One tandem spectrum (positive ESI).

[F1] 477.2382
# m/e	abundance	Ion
69.0333	0.19	C4H5O+
70.0367	0.05
70.0650	0.40	C4H8N+
71.0683	0.10
74.0599	0.10	C3H8NO+
97.0283	0.07	C5H5O2+
124.0391	0.05	C6H6NO2+
150.0548	0.17	C8H8NO2+
151.0582	0.10	C9H11S+
151.0627	0.23	C8H9NO2+•
152.0565	0.09
152.0660	0.13	C3H10N3O4+
157.0970	0.09	C7H13N2O2+
158.1003	0.04
168.0654	0.08	C8H10NO3+
169.0688	0.05	C9H13OS+
214.0531	0.26	C9H12NO3S+
215.0565	0.18	C10H7N4O2+
229.1545	1.00	C11H21N2O3+
230.1579	0.95	C12H24NOS+
249.0902	0.47
250.0934	0.36
What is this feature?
Ion formula C20H37N4O7S+; adduct and structure open. Class: Polypeptides. A better scan would help confirm this. Retention time: 3.4 min.

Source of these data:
Mass spectrometer: Orbitrap Fusion Lumos
Preparation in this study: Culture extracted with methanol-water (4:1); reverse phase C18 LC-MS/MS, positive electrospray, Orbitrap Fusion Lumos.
Sample metadata: material: bacterial culture; bile acid set: unconjugated (CD); run type: medium control; extract: methanol-water (4:1); genotype: expressing Bifidobacterium bile salt hydrolase; method: C18 reverse phase, positive ESI, Orbitrap Fusion Lumos; strain: BL21(DE3)
Dataset: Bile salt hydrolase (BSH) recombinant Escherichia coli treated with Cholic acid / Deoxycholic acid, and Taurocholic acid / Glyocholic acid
